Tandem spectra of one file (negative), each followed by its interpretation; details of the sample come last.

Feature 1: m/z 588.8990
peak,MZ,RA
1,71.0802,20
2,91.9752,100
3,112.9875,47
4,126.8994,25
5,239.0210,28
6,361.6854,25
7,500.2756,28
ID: Reads as inorganic or metal-containing ion. Eluted at 993 s. CE 27.5.

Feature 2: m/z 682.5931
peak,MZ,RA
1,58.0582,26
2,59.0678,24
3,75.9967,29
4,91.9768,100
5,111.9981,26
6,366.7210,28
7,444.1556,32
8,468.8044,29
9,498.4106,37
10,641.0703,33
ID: Composition C42H81ClNO3-; not identified further. Another ion of the same compound would help confirm this. Some main peaks are unassigned, so the spectrum may be mixed. Eluted at 994 s. CE 27.5.

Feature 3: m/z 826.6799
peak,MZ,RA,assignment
1,59.0137,10,C2H3O2-
2,71.0139,6,C3H3O2-
3,89.0252,15,C3H5O3-
4,91.9729,12,
5,91.9792,6,
6,101.0256,12,C4H5O3-
7,113.0262,8,
8,119.0363,13,C4H7O4-
9,195.1947,4,
10,281.2487,100,C18H33O2-
11,417.0610,5,
12,494.3637,7,
13,646.6144,11,C42H80NO3-
14,664.6282,9,C42H82NO4-
15,758.6083,12,
ID: Tentative composition C48H92NO9-. Another ion of the same compound would help confirm this. Eluted at 994 s. CE 27.5.

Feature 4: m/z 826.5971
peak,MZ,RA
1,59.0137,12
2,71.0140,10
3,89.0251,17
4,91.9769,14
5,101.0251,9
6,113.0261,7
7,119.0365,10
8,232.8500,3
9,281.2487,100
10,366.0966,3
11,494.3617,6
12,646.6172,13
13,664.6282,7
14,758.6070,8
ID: Small ions: 113.0261 C5H5O3-, 101.0251 C4H5O3-, 89.0251 C3H5O3-, 71.0140 C3H3O2-, 59.0137 C2H3O2-. Formula: undetermined. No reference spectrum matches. The spectrum may be mixed. Eluted at 994 s. CE 27.5.

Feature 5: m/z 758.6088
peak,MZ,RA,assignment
1,91.9742,5,
2,281.2488,100,C18H33O2-
3,309.2812,3,
4,476.3514,4,
5,494.3625,7,C25H53NO6P-
6,758.6111,3,C43H85NO7P- (precursor)
ID: Ion C43H85NO7P-, likely [M-H]- of C43H86NO7P; structure open. Eluted at 997 s. CE 27.5.

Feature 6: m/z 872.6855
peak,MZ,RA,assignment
1,63.8878,17,
2,84.9351,19,
3,89.0254,32,C3H5O3-
4,91.9759,100,
5,92.9301,15,
6,130.9219,19,
7,138.0763,19,C4H12NO4-
8,164.2023,17,
9,210.9604,21,
10,646.6215,23,C42H80NO3-
11,806.6441,21,C44H88NO11- (loss of C5H6)
12,812.6722,24,
13,843.7306,20,
ID: Tentative composition C49H94NO11-. Eluted at 997 s. CE 27.5.

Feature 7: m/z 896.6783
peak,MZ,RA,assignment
1,91.9758,36,
2,303.2329,100,C20H31O2-
3,550.4257,18,C29H61NO6P-
4,590.5317,9,C34H73NO4P-
5,804.9433,9,
6,836.6580,14,C49H91NO7P- (loss of C2H4O2)
ID: Tentatively the lipid PC O-42:4 (C50H94NO7P, [M+HCOO]-). A better scan would help confirm this. Eluted at 997 s. CE 27.5.

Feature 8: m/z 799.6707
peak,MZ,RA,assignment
1,77.0657,5,
2,78.9594,35,O3P-
3,81.9193,6,
4,91.9743,20,
5,143.8641,4,
6,168.0443,99,C4H11NO4P-
7,323.1122,5,
8,799.6714,100,C46H92N2O6P- (precursor)
ID: Ion C46H92N2O6P-, likely [M-H]- of C46H93N2O6P; structure open. Likely class: Sphingolipids. Eluted at 1000 s. CE 27.5.

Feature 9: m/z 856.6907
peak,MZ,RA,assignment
1,71.0142,26,C3H3O2-
2,89.0252,100,C3H5O3-
3,91.9726,69,
4,91.9788,42,
5,101.0256,62,C4H5O3-
6,101.1285,21,
7,113.0259,28,C5H5O3-
8,119.0365,46,C4H7O4-
9,362.0797,30,
10,648.6328,94,C42H82NO3-
11,662.6091,29,C42H80NO4-
12,822.5935,23,
13,854.0744,26,
ID: Tentative composition C49H94NO10-. A better scan would help confirm this. Eluted at 1000 s. CE 27.5.

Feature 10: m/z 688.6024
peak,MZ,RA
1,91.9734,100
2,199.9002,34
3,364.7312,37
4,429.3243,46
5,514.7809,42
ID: Reads as inorganic or metal-containing ion. Eluted at 1006 s. CE 27.5.

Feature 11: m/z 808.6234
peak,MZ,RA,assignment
1,91.9739,15,
2,91.9788,9,
3,164.1979,7,
4,180.9880,7,
5,274.8672,6,
6,303.2332,100,C20H31O2-
7,504.3796,9,C27H55NO5P-
8,522.3944,19,C27H57NO6P-
9,541.7651,8,
10,608.3173,8,
ID: Ion C47H87NO7P-, likely [M-H]- of C47H88NO7P; structure open. A better scan would help confirm this. Eluted at 1008 s. CE 27.5.

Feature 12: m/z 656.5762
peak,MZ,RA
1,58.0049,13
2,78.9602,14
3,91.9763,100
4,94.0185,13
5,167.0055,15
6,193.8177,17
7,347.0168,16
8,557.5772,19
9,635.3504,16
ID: Composition C40H79ClNO3-; not identified further. Another ion of the same compound would help confirm this. Some main peaks are unassigned, so the spectrum may be mixed. Eluted at 1008 s. CE 27.5.

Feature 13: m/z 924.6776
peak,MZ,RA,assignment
1,68.9958,9,CF3-
2,91.9767,12,
3,112.9872,100,
4,340.8947,3,
5,347.1518,3,
6,415.7494,4,
7,620.3558,5,
8,631.8902,4,
9,870.5360,5,
10,873.7906,5,
ID: Probably HexCer 42:1;O2, C48H93NO8, as [M+CF3COO]-. Another ion of the same compound would help confirm this. Eluted at 1013 s. CE 27.5.

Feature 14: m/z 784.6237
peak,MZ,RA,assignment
1,59.9642,4,
2,91.9733,14,
3,91.9786,9,
4,279.2330,100,C18H31O2-
5,307.2644,19,C20H35O2-
6,480.4236,5,C26H59NO4P-
7,522.3933,8,C27H57NO6P-
ID: Probably PE O-40:2, C45H88NO7P, as [M-H]-. Eluted at 1013 s. CE 27.5.

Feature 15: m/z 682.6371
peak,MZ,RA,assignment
1,79.0364,21,
2,91.9712,23,
3,91.9768,62,
4,95.9465,17,
5,383.3522,64,C24H47O3-
6,426.3975,23,C26H52NO3-
7,438.3945,23,C27H52NO3-
8,461.4482,21,
9,518.8945,21,
10,682.6347,100,C42H84NO5- (precursor)
ID: Ion C42H84NO5-, likely [M-H]- of C42H85NO5; structure open. Likely class: Sphingolipids. Eluted at 1014 s. CE 27.5.

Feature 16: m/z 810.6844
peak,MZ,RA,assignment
1,59.0137,92,C2H3O2-
2,71.0139,60,C3H3O2-
3,72.0732,4,
4,73.0295,4,
5,85.0300,9,C4H5O2-
6,89.0251,100,C3H5O3-
7,91.9742,7,
8,101.0255,81,C4H5O3-
9,113.0260,38,C5H5O3-
10,119.0363,56,C4H7O4-
11,131.0361,4,
12,143.0363,7,C6H7O4-
13,161.0466,6,C6H9O5-
14,179.0576,4,
15,237.2224,10,C16H29O-
16,263.2375,10,C18H31O-
17,349.3465,4,
18,361.3107,4,
19,366.3748,9,C24H48NO-
20,367.3586,15,C24H47O2-
21,392.3901,36,C26H50NO-
22,408.3831,9,C26H50NO2-
23,600.6097,6,C41H78NO-
24,616.6080,5,C41H78NO2-
25,618.6188,10,C41H80NO2-
26,630.6175,5,C42H80NO2-
27,648.6309,94,C42H82NO3-
28,810.6835,4,C48H92NO8- (precursor)
ID: Ion C48H92NO8-, likely [M-H]- of C48H93NO8; structure open. Eluted at 1015 s. CE 27.5.

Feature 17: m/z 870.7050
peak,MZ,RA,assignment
1,79.0938,22,
2,79.0985,19,
3,89.0252,38,C3H5O3-
4,91.9751,100,
5,132.0922,20,
6,586.5673,29,
ID: Probably HexCer 42:1;O2, C48H93NO8, as [M+CH3COO]-. Eluted at 1016 s. CE 27.5.

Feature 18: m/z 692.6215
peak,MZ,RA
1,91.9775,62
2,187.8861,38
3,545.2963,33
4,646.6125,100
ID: Tentative composition C43H82NO5-. Some main peaks are unassigned, so the spectrum may be mixed. Eluted at 1017 s. CE 27.5.

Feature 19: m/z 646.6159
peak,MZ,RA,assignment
1,75.0077,9,C2H3O3-
2,91.9730,18,
3,91.9788,17,
4,235.2067,33,C16H27O-
5,254.7459,9,
6,257.2829,9,
7,261.2221,19,C18H29O-
8,349.3464,22,C24H45O-
9,366.3725,14,C24H48NO-
10,367.3589,13,C24H47O2-
11,390.3745,12,C26H48NO-
12,392.3897,100,C26H50NO-
13,395.8508,9,
14,396.4719,10,
15,408.3873,14,C26H50NO2-
16,434.3298,10,
17,544.6698,10,
18,616.6094,17,C41H78NO2- (loss of CH2O)
19,627.0239,10,
20,646.6170,36,C42H80NO3- (precursor)
ID: Tentatively the lipid Cer 42:2;O2 (C42H81NO3, [M-H]-). Eluted at 1017 s. CE 27.5.

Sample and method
Instrument: Thermo Q Exactive Orbitrap
This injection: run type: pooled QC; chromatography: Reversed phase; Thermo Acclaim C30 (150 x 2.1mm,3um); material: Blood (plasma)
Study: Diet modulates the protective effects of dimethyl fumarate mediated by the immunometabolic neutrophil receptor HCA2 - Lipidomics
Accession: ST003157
